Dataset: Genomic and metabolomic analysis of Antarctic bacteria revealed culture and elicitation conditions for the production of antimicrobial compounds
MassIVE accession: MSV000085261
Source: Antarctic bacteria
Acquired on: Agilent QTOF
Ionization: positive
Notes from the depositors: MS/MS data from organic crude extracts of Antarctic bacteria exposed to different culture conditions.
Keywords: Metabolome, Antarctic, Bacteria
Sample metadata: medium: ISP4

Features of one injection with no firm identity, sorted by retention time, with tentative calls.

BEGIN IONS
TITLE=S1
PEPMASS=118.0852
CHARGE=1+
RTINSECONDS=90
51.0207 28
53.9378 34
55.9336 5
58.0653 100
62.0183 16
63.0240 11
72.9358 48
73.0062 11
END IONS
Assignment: Ion formula probably C5H12NO2+. Some main peaks are unassigned, so the spectrum may be mixed.

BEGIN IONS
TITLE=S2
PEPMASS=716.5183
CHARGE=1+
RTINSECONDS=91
55.0544 87 C4H7+
56.0533 64
57.0717 26
67.0539 59 C5H7+
69.0668 34
71.0841 41 C5H11+
79.0534 56 C6H7+
81.0679 56
83.0857 100 C6H11+
85.0646 6 C5H9O+
93.0664 46
95.0807 6
109.0965 18
110.0965 30
121.1035 7
136.1155 17
153.8317 38
158.0920 14
163.1053 15
293.2014 20
307.1773 4
308.2926 18 C20H38NO+
328.7726 9
358.2428 15
404.1791 12 C18H31NO7P+
417.2400 10 C21H38O6P+
432.7072 16
545.3651 20
END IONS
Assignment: Ion formula probably C39H75NO8P+. Class: Glycerophospholipids.

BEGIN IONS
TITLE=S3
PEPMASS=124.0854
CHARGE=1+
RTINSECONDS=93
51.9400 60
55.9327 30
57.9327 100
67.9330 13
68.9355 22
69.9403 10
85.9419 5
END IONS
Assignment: Likely inorganic or metal-containing ion.

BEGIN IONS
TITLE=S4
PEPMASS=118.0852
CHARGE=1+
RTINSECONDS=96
50.0143 6
51.0243 6 C4H3+ (CH9NO2 lost)
58.0654 100 C3H8N+ (C2H4O2 lost)
59.0714 6
62.9277 6
63.9269 15
74.0142 5
END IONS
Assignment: Ion formula probably C5H12NO2+.

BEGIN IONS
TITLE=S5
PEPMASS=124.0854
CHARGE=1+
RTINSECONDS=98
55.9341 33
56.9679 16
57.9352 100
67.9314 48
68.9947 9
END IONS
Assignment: Likely inorganic or metal-containing ion.

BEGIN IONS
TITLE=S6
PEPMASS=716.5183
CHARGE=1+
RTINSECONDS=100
55.0529 82 C4H7+
57.0331 22 C3H5O+
57.0711 28 C4H9+
67.0539 71 C5H7+
69.0693 100 C5H9+
70.0724 13
71.0861 15 C5H11+
81.0691 33 C6H9+
82.0729 12
83.0856 62 C6H11+
84.0862 7
85.0613 12
85.1010 8 C6H13+
93.0683 36 C7H9+
95.0862 42 C7H11+
97.1009 28 C7H13+
98.0582 16 C5H8NO+
107.0830 12
109.1038 15
121.0963 10
122.0605 6 C7H8NO+
123.1147 19
126.0875 15
138.8899 8
140.0608 6
266.1938 6 C12H28NO5+
280.2578 9
282.2864 9
286.0659 7
391.2023 6
446.8172 6
449.2021 6
514.3050 6
536.1917 9
543.1141 5
661.1206 5
END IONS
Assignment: Ion C39H75NO8P+, likely [M+H]+ of C39H74NO8P; structure open. Class: Glycerophospholipids.

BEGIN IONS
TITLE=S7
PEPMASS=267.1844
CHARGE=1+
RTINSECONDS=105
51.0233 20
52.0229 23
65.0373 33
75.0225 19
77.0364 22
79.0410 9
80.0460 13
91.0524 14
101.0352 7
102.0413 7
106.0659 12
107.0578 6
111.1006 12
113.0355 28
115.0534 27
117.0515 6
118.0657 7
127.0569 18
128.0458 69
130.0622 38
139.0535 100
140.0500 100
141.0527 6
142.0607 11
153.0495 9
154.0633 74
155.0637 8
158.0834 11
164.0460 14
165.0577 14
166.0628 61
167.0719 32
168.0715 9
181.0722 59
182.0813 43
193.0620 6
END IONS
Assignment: Likely calcium adduct ion: CaC14H29NO+.

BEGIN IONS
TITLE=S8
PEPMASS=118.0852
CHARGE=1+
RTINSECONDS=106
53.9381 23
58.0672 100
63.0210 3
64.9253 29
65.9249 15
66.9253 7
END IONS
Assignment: Composition C5H12NO2+; not identified further. This scan alone may not settle the call. Some main peaks are unassigned, so the spectrum may be mixed.

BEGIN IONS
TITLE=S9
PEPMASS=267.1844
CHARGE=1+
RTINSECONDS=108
51.0219 7 C4H3+
52.0171 4 C3H2N+
53.0390 4
63.0202 20
66.0441 17
77.0218 6
77.0361 16
78.0324 8 C5H4N+ (C13H19N lost)
88.0292 3
90.0315 3
90.0464 6
92.0457 7
102.0452 5
105.0435 14 C6H5N2+ (C12H18 lost)
108.0658 8
113.0429 10
114.0336 22
115.0510 7
117.0567 13
127.0515 19
128.0468 32
130.0650 8 C9H8N+ (C9H15N lost)
139.0531 100 C11H7+ (C7H16N2 lost)
140.0499 46 C10H6N+ (C8H17N lost)
141.0528 5
144.0796 12 C10H10N+ (C8H13N lost)
154.0658 30 C11H8N+ (C7H15N lost)
164.0422 10
166.0605 26
167.0695 39
168.0731 8
181.0753 31 C12H9N2+ (C6H14 lost)
182.0766 12
183.0854 7
206.0775 4
END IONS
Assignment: Composition C18H23N2+; not identified further. This scan alone may not settle the call.

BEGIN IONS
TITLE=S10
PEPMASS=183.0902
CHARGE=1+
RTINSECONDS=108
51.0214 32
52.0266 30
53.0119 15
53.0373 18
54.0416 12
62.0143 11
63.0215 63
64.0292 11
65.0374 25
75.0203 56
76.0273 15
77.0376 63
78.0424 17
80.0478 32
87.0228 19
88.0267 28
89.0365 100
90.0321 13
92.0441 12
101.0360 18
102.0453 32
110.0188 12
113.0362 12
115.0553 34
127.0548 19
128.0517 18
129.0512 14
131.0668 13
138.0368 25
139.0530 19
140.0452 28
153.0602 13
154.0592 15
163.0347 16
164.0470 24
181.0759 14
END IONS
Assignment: Ion C12H11N2+, likely [M+H]+ of C12H10N2; structure open. Some main peaks are unassigned, so the spectrum may be mixed.

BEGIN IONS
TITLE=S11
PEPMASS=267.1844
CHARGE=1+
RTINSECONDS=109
52.0159 14
53.0376 67 C4H5+
55.0527 13 C4H7+
57.0712 32 C4H9+
64.0311 13
65.0367 15 C5H5+
72.9992 9
80.0462 17
88.0181 12
90.0422 8
91.0499 16
93.0557 28
99.0256 15
101.0348 26
103.0513 10
113.0417 15
115.0518 56
117.0561 11
118.0647 45 C8H8N+ (C10H15N lost)
122.0010 11
127.0499 9
128.0572 71
130.0661 12 C9H8N+ (C9H15N lost)
139.0513 100
140.0482 70 C10H6N+ (C8H17N lost)
143.0568 14
154.0630 48 C11H8N+ (C7H15N lost)
155.0720 8
165.0464 6
166.0622 48
167.0740 45
168.0783 35
179.0562 7
180.0811 9 C13H10N+ (C5H13N lost)
181.0772 50 C12H9N2+ (C6H14 lost)
182.0841 14
END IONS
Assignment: Composition C18H23N2+; not identified further. This scan alone may not settle the call.

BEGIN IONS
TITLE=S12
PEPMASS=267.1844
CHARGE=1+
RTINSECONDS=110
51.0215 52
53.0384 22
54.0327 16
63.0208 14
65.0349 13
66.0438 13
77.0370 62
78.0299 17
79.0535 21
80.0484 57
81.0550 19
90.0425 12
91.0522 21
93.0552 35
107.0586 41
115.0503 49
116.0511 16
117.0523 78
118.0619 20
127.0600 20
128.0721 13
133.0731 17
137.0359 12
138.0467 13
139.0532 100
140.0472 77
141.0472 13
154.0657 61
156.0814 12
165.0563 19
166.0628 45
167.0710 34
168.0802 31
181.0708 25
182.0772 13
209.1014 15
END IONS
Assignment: Ion formula probably C18H23N2+. Some main peaks are unassigned, so the spectrum may be mixed.

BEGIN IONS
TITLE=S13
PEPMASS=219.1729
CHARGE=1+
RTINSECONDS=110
51.0241 6 C4H3+ (C11H20O lost)
52.0246 8
55.0512 10
65.0375 26 C5H5+ (C10H18O lost)
66.0464 11
77.0379 100 C6H5+ (C9H18O lost)
78.0450 12
79.0516 16
86.9427 4
91.0548 43 C7H7+ (C8H16O lost)
92.0552 16
94.0455 3
105.0432 15
105.0710 7 C8H9+ (C7H14O lost)
115.0546 25 C9H7+ (C6H16O lost)
116.0559 16
127.0497 9
128.0636 28
128.1238 3
129.0697 30
141.0681 19
145.0646 10
END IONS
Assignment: Composition C15H23O+; not identified further. This scan alone may not settle the call.

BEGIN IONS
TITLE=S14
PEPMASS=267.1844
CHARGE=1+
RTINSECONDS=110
53.0368 25 C4H5+
57.0722 17
63.0209 18
65.0381 35 C5H5+
66.0452 22
67.0387 25
79.0497 12
80.0481 100 C5H6N+ (C13H17N lost)
89.0396 27 C7H5+ (C11H18N2 lost)
92.0521 33
93.0565 11
101.0343 12
104.0427 12
107.0611 67 C6H7N2+ (C12H16 lost)
113.0367 13 C9H5+ (C9H18N2 lost)
115.0507 27
117.0556 13
118.0635 34 C8H8N+ (C10H15N lost)
127.0533 42 C10H7+ (C8H16N2 lost)
128.0460 18
128.0584 43
129.0679 17 C10H9+ (C8H14N2 lost)
130.0697 14
139.0533 44 C11H7+ (C7H16N2 lost)
140.0477 65 C10H6N+ (C8H17N lost)
141.0551 25
143.0692 11
144.0572 19
154.0625 32
155.0700 12
166.0674 37
167.0704 93
168.0793 31 C12H10N+ (C6H13N lost)
180.0619 11
181.0664 25
182.0823 38
END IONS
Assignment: Composition C18H23N2+; not identified further. This scan alone may not settle the call.

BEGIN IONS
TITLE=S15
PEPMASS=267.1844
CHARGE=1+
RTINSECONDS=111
51.0231 24 C4H3+
56.0512 11
63.0217 22 C5H3+
66.0436 16
77.0366 64
78.0418 20
80.0490 80 C5H6N+ (C13H17N lost)
81.0519 9
89.0397 14 C7H5+ (C11H18N2 lost)
90.0470 10
91.0402 19
91.0524 40 C7H7+ (C11H16N2 lost)
92.0486 9 C6H6N+ (C12H17N lost)
93.0545 19
106.0648 12 C7H8N+ (C11H15N lost)
107.0614 58 C6H7N2+ (C12H16 lost)
108.0627 15
113.0384 10 C9H5+ (C9H18N2 lost)
114.0439 8
115.0523 45 C9H7+ (C9H16N2 lost)
116.0605 16
118.0642 61 C8H8N+ (C10H15N lost)
128.0679 16
139.0519 73
140.0480 37 C10H6N+ (C8H17N lost)
153.0652 11
154.0625 46
164.0426 10
165.0520 18
166.0618 35
167.0712 100
168.0783 19
181.0760 33 C12H9N2+ (C6H14 lost)
182.0792 12
182.0951 13 C13H12N+ (C5H11N lost)
220.0910 12
END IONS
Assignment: Ion C18H23N2+, likely [M+H]+ of C18H22N2; structure open.
Ranked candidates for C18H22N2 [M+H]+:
  1-N-cyclohexyl-4-N-phenylbenzene-1,4-diamine, c1ccc(Nc2ccc(NC3CCCCC3)cc2)cc1 (0.17)
  none of these (0.83)

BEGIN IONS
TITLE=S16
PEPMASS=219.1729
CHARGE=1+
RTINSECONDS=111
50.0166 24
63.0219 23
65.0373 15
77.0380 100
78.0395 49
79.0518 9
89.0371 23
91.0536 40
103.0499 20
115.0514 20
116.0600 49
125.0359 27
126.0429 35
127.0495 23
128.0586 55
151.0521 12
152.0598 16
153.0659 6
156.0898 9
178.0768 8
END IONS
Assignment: Composition C15H23O+; not identified further. This scan alone may not settle the call. Some main peaks are unassigned, so the spectrum may be mixed.
